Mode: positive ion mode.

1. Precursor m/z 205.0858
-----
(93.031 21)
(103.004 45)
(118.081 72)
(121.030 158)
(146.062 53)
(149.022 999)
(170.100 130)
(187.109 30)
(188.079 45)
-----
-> Best ion formula, uncertain: C12H13O3+. Possibly formed in the source. Estimated probability 0.77. tR 8 s.
Annotated peaks: 149.022: C8H5O3+ (loss of C4H8)

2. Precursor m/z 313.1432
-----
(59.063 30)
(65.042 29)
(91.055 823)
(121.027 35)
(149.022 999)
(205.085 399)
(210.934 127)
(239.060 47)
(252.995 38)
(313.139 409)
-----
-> [M+H]+ of C19H20O4; probably Benzyl butyl phthalate, CCCCOC(=O)c1ccccc1C(=O)OCc1ccccc1 or a near isomer. Estimated probability 0.81. tR 8 s.
Possible structures for C19H20O4 [M+H]+ (probability): 0.45 Benzyl butyl phthalate, CCCCOC(=O)c1ccccc1C(=O)OCc1ccccc1 | 0.55 other
Annotated peaks: 91.055: C7H7+ | 149.022: C8H5O3+ | 205.085: C12H13O3+

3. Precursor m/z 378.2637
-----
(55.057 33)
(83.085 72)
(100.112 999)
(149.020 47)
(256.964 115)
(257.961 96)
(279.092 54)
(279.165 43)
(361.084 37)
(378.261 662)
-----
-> C22H36NO4+; most likely C22H35NO4 as [M+H]+. No structure assigned. Class: Benzene and substituted derivatives. A better scan would help confirm this. Estimated probability 0.85. tR 9 s.
Annotated peaks: 83.085: C6H11+ | 100.112: C6H14N+ | 378.261: precursor

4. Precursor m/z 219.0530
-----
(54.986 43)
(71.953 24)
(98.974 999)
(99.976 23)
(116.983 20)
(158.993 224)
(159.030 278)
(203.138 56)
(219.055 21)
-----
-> Reads as metal adduct ion. Estimated probability 0.60. tR 11 s.

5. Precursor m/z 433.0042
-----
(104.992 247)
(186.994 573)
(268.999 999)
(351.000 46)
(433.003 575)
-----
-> Reads as salt cluster ion (C10H15O10Na6+). Estimated probability 0.83. tR 24 s.

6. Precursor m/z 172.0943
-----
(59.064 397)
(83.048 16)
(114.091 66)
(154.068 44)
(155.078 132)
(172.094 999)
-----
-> Best ion formula, uncertain: C6H15NNaO3+. Another ion of the same compound would help confirm this. tR 26 s.

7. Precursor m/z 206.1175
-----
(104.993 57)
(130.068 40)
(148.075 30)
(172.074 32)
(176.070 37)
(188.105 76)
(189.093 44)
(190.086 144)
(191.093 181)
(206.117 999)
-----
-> C12H16NO2+; most likely C12H15NO2 as [M+H]+. No structure assigned. Estimated probability 0.71. tR 26 s.
Annotated peaks: 148.075: C9H10NO+ (loss of C3H6O) | 172.074: C11H10NO+ (loss of CH6O) | 176.070: C10H10NO2+ (loss of C2H6) | 190.086: C11H12NO2+ (loss of CH4) | 191.093: C11H13NO2+• | 206.117: precursor

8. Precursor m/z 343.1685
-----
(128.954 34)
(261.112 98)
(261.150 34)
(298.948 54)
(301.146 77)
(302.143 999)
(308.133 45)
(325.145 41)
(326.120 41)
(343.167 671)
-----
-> Candidate ion formulas, none certain: C16H27N2O4S+ 0.17. tR 27 s.

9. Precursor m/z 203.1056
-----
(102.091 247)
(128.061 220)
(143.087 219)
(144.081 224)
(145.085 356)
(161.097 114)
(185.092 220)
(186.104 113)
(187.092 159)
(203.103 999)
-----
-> Low-mass fragments fit 144.081 C10H10N+. tR 28 s.

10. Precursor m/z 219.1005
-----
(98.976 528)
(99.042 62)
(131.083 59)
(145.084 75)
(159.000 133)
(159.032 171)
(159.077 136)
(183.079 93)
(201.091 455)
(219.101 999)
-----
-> Losses from the precursor: H2O to 201.091, 2 H2O to 183.079. tR 28 s.

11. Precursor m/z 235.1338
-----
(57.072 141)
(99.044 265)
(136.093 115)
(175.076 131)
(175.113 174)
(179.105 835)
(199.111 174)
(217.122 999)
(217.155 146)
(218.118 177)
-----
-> Best ion formula, uncertain: C14H19O3+. Estimated probability 0.56. tR 29 s.
Annotated peaks: 99.044: C5H7O2+ | 175.076: C11H11O2+ (loss of C3H8O) | 179.105: C11H15O2+ (loss of C3H4O) | 199.111: C14H15O+ (loss of 2 H2O) | 217.122: C14H17O2+ (loss of H2O)

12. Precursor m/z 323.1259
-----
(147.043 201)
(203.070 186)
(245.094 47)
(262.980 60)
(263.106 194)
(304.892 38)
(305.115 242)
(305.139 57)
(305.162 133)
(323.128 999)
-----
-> Losses from the precursor: H2O to 305.115, C2H4O2 to 263.106. tR 29 s.

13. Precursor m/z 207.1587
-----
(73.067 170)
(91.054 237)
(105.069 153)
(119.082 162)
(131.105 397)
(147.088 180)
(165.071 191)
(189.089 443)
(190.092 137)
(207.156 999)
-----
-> Best ion formula, uncertain: C10H23O4+. The call may need more than this one scan. tR 31 s.

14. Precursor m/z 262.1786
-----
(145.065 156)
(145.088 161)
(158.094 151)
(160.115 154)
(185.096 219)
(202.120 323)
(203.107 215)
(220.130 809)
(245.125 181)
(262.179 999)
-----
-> Best ion formula, uncertain: C16H24NO2+. tR 31 s.

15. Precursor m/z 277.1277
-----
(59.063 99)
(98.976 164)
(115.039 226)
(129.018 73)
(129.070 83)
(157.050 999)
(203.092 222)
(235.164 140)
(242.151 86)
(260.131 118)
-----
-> Tentatively Triethyl citrate, CCOC(=O)CC(O)(CC(=O)OCC)C(=O)OCC (C12H20O7, [M+H]+). Estimated probability 0.69. tR 31 s.
Possible structures for C12H20O7 [M+H]+ (probability): 0.69 Triethyl citrate, CCOC(=O)CC(O)(CC(=O)OCC)C(=O)OCC | 0.05 CCOC(=O)C1OC(C)(OCC)OC1C(=O)OCC | 0.04 diethyl 3-hydroxy-3-(2-methoxyacetyl)pentanedioate, CCOC(=O)CC(O)(CC(=O)OCC)C(=O)COC | 0.22 other
Annotated peaks: 115.039: C5H7O3+ | 129.018: C5H5O4+ | 129.070: C10H9+ | 157.050: C7H9O4+ | 203.092: C9H15O5+ (loss of C3H6O2)

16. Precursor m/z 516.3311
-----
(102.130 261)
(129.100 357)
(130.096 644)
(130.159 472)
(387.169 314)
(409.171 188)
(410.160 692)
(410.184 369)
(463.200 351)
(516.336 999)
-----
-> Low-mass fragments fit 130.159 C8H20N+, 130.096 C5H12N3O+. tR 32 s.

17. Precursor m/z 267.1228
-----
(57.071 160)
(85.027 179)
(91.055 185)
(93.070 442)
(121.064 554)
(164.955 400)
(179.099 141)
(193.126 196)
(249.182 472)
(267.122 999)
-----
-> Low-mass fragments fit 93.070 C7H9+, 91.055 C7H7+, 57.071 C4H9+. Possible markers: 91.055 (benzyl or tropylium). tR 33 s.

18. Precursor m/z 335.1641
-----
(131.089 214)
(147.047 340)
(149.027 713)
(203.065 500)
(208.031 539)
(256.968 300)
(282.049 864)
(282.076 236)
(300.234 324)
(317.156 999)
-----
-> No confident match or formula. tR 33 s.

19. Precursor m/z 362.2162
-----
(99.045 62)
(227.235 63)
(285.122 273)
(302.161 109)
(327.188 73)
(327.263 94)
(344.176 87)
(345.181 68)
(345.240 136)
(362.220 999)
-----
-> Low-mass fragments fit 99.045 C5H7O2+. tR 33 s.

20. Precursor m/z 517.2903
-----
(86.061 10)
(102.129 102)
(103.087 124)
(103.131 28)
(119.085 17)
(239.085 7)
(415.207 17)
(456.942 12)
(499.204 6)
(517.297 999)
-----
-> Low-mass fragments fit 119.085 C9H11+, 103.087 C4H11N2O+, 102.129 C6H16N+, 86.061 C4H8NO+. tR 43 s.

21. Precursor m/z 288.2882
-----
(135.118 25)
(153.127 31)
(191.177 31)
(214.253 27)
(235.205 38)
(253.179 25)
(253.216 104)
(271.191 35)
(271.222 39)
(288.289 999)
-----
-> No confident match or formula. tR 49 s.

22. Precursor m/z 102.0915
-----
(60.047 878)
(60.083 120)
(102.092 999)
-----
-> Best ion formula, uncertain: C5H12NO+. tR 51 s.

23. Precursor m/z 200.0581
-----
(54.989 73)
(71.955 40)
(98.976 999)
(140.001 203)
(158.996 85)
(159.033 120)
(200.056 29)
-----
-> Reads as calcium adduct ion (CaC7H14NO3+). Estimated probability 0.58. tR 59 s.

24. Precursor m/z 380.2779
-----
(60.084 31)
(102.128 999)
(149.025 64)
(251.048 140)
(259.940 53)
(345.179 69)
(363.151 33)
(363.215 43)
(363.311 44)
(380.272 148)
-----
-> Candidate ion formulas, none certain: C22H38NO4+ 0.12. Low-mass fragments fit 102.128 C6H16N+. tR 65 s.

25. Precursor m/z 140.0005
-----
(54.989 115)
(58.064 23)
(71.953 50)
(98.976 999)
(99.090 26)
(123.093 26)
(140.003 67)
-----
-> Reads as inorganic or metal-containing ion. Estimated probability 0.80. tR 69 s.

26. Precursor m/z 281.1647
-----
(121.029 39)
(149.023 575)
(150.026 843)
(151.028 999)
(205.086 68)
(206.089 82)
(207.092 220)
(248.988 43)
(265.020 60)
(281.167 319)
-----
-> Best ion formula, uncertain: C16H23O4+. The selected precursor is its M+2 isotope peak. tR 74 s.

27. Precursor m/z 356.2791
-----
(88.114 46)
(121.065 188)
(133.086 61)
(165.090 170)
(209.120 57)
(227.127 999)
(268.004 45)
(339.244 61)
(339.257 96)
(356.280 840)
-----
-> Tentatively CC(C)(C)CC(C)(C)c1ccc(OCCOCCOCCO)cc1 (C20H34O4, [M+NH4]+). A better scan would help confirm this. Estimated probability 0.69. tR 75 s.
Possible structures for C20H34O4 [M+NH4]+ (probability): 0.69 CC(C)(C)CC(C)(C)c1ccc(OCCOCCOCCO)cc1 | 0.31 other
Annotated peaks: 121.065: C8H9O+ | 165.090: C10H13O2+ | 227.127: C12H19O4+ | 356.280: precursor

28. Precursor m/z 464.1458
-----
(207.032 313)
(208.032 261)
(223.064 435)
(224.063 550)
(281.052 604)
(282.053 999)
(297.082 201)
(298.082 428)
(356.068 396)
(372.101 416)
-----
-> Reads as siloxane background ion. Estimated probability 0.95. tR 131 s.

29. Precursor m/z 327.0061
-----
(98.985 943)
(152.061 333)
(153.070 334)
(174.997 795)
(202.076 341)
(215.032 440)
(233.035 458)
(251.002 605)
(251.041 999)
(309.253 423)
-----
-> Best ion formula, uncertain: C9H19Cl3O4P+. tR 141 s.

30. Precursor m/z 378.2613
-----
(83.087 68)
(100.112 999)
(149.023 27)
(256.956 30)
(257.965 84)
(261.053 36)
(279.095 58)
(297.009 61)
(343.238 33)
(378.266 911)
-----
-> Candidate ion formulas, none certain: C22H36NO4+ 0.13. Low-mass fragments fit 100.112 C6H14N+. tR 147 s.

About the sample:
Material: lipid standards
Method: QTOF positive mode
Run type: standard
Dataset: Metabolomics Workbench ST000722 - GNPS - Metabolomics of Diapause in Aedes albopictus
